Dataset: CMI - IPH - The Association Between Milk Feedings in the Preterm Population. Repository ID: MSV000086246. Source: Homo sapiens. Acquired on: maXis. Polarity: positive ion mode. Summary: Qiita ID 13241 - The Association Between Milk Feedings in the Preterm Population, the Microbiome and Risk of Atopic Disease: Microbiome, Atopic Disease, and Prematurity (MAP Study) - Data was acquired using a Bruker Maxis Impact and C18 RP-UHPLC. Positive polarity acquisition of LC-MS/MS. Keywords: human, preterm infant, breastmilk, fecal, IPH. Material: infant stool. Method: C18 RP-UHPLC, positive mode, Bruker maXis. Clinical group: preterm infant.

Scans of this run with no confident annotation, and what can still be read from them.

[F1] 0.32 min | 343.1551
105.0337:1000 (C7H5O+)
163.0746:573 (C10H11O2+)
106.0372:107
164.0784:99
181.0395:49
Call: [M+H]+ of C20H22O5; probably Di(propylene glycol) dibenzoate, CC(COCC(C)OC(=O)c1ccccc1)OC(=O)c1ccccc1 or a near isomer. (p = 0.83).
Ranked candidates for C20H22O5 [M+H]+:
- 34% Di(propylene glycol) dibenzoate, CC(COCC(C)OC(=O)c1ccccc1)OC(=O)c1ccccc1
- 11% 2-(2-benzoyloxypropoxy)propyl benzoate, CC(COC(=O)c1ccccc1)OCC(C)OC(=O)c1ccccc1
- 10% 3-(3-benzoyloxypropoxy)propyl benzoate, O=C(OCCCOCCCOC(=O)c1ccccc1)c1ccccc1
- 9% 2-(1-benzoyloxypropan-2-yloxy)propyl benzoate, CC(COC(=O)c1ccccc1)OC(C)COC(=O)c1ccccc1
- 36% something else

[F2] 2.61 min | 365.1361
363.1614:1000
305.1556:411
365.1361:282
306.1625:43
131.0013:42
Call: Composition C20H22NaO5+; not identified further. This ion alone may not settle the call. Much of the strong signal is not assigned to this ion.

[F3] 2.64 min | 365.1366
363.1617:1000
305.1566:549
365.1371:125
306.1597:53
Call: Composition C20H22NaO5+; not identified further. This ion alone may not settle the call. Much of the strong signal is not assigned to this ion.

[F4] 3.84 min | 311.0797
156.0760:1000 (C6H10N3O2+ from *Nc1cc(OC)nc(OC)n1)
156.0106:381 (C6H6NO2S+ from *S(=O)(=O)c1ccc(N)cc1)
108.0440:365 (C6H6NO+)
311.0797:188 (C12H15N4O4S+ (precursor))
92.0494:136 (C6H6N+ from *c1ccc(N)cc1)
245.1018:129 (C12H13N4O2+ (loss of H2O2S))
154.0602:120 (C6H8N3O2+ from *Nc1cc(OC)nc(OC)n1)
218.0216:92 (C6H8N3O4S+ from *S(=O)(=O)Nc1cc(OC)nc(OC)n1)
173.0577:74
155.0676:58
157.0791:50
141.0526:48
230.0789:45
127.0494:33
Call: Likely Sulfadimethoxine, COc1cc(NS(=O)(=O)c2ccc(N)cc2)nc(OC)n1 (C12H14N4O4S, [M+H]+). (p = 0.79).
Ranked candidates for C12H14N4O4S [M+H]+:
- 79% Sulfadimethoxine, COc1cc(NS(=O)(=O)c2ccc(N)cc2)nc(OC)n1
- 9% sulphamoprine, COc1cc(OC)nc(NS(=O)(=O)c2ccc(N)cc2)n1
- 5% Sulfadoxine, COc1ncnc(NS(=O)(=O)c2ccc(N)cc2)c1OC
- 7% something else

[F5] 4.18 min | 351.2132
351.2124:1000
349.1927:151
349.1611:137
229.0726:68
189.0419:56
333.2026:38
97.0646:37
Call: Best ion formula, uncertain: C18H32NaO5+. This scan alone may not settle the call.

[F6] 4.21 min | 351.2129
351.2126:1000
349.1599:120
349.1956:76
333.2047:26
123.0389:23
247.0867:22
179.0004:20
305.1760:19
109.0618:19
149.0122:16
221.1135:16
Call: Best ion formula, uncertain: C18H32NaO5+. This scan alone may not settle the call.

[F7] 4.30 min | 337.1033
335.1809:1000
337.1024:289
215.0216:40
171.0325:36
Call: Composition C18H18NaO5+; not identified further. This ion alone may not settle the call. Much of the strong signal is not assigned to this ion.

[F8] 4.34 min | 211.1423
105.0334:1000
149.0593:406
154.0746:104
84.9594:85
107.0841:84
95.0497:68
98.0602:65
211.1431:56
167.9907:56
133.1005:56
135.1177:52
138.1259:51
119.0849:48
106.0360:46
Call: Fragments with one fitting formula: 133.1005 C10H13+.

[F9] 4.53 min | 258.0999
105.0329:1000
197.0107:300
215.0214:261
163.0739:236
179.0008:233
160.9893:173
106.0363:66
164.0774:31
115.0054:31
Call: Likely calcium adduct ion: CaC10H20NO4+. (p = 0.52)

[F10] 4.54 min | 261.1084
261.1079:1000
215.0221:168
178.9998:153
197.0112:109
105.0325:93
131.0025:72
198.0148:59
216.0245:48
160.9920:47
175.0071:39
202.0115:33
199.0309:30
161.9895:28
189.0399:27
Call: Best ion formula, uncertain: C13H18NaO4+. This ion alone may not settle the call.

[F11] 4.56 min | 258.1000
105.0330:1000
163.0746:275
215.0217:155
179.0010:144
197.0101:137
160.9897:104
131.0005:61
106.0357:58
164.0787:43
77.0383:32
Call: Likely calcium adduct ion: CaC10H20NO4+. (p = 0.52)

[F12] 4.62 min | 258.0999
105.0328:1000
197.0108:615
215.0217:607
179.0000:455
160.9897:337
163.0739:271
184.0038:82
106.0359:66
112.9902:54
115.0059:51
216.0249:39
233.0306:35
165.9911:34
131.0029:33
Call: Likely calcium adduct ion: CaC10H20NO4+. (p = 0.52)

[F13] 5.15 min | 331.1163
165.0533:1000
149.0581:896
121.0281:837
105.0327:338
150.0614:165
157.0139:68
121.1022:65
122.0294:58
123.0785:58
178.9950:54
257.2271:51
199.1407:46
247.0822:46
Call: Composition C18H19O6+; not identified further. This scan alone may not settle the call.

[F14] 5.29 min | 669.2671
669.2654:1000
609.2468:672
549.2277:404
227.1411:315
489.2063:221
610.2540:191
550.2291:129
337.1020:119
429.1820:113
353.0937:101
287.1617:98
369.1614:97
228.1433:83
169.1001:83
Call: Losses from the precursor: C2H4O2 to 609.2468, C6H12O6 to 489.2063.

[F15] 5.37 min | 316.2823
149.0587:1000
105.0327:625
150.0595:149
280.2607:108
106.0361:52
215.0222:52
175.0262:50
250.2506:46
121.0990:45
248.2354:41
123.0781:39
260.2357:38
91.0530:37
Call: Best ion formula, uncertain: C18H38NO3+. This scan alone may not settle the call.

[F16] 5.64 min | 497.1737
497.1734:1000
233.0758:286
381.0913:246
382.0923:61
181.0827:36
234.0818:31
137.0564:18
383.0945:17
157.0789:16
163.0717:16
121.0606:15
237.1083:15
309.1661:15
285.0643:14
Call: Formula candidates: C26H29N2O6S+ (93% of fragment height).

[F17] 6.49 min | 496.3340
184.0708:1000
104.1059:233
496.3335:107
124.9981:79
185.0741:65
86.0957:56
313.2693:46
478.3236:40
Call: Fragments with one fitting formula: 104.1059 C5H14NO+, 86.0957 C5H12N+. Commonly read as 104.1059 (choline), though other structures fit.

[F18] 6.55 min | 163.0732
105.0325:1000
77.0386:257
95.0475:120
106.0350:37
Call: Unknown.

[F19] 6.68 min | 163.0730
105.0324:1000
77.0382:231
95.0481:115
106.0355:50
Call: Fragments with one fitting formula: 77.0382 C6H5+.

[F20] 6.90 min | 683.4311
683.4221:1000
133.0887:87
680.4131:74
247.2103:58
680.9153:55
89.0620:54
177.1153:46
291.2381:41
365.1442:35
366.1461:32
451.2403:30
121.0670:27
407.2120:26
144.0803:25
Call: Fragments with one fitting formula: 144.0803 C10H10N+.

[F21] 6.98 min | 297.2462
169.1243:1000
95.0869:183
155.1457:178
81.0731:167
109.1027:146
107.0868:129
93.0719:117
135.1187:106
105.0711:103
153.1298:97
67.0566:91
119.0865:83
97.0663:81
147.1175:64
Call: No confident match or formula.

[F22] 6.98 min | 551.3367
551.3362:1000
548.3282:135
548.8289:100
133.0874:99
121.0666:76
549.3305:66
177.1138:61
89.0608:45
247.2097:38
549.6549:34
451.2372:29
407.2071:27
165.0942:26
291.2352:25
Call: Fragments with one fitting formula: 89.0608 C4H9O2+. Commonly read as 89.0608 (polyethylene glycol unit), though other structures fit.

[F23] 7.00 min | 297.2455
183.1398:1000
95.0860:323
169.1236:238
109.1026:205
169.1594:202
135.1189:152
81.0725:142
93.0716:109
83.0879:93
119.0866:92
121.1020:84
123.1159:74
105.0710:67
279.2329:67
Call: Fragments with one fitting formula: 95.0860 C7H11+.

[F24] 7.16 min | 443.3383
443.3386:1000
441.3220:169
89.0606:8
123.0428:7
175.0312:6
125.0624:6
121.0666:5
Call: Formula candidates: C26H43N4O2+ (76% of fragment height).

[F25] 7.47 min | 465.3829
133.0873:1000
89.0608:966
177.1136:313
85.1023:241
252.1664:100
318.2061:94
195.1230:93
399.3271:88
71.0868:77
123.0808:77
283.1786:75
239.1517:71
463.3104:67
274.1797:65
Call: Fragments with one fitting formula: 123.0808 C8H11O+.

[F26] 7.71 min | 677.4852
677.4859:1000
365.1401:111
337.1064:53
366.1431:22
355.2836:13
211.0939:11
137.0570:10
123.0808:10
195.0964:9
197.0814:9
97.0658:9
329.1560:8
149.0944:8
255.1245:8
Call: Fragments with one fitting formula: 123.0808 C8H11O+, 97.0658 C6H9O+.

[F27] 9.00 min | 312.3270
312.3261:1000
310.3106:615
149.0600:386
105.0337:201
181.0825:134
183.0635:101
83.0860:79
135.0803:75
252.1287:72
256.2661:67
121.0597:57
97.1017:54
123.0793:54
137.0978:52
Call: Best ion formula, uncertain: C20H42NO+.

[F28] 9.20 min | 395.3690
145.1016:1000 (C11H13+)
159.1172:783 (C12H15+)
395.3687:569 (C29H47+ (precursor))
147.1173:447 (C11H15+)
133.1017:369 (C10H13+)
105.0706:366 (C8H9+)
131.0853:334 (C10H11+)
95.0862:284 (C7H11+)
157.1018:271 (C12H13+)
119.0861:228 (C9H11+)
199.1484:220 (C15H19+)
135.1164:193 (C10H15+)
161.1338:186
107.0862:186 (C8H11+)
Call: Likely formula C29H50O2 ([M+H-2H2O]+, ion C29H47+). (p = 0.90)

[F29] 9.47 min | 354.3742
354.3740:1000 (C23H48NO+ (precursor))
284.2957:439 (C18H38NO+ (loss of C5H10))
285.2975:67
209.0784:39
123.0814:36
223.0962:36
123.0436:31
102.0924:30
109.1025:29
88.0789:29
125.0602:27
163.0741:26
265.1387:25
113.0630:25
Call: [M+H]+ of C23H47NO; probably amylamine-C18:0, CCCCCCCCCCCCCCCCCC(=O)NCCCCC or a near isomer. (p = 0.76)
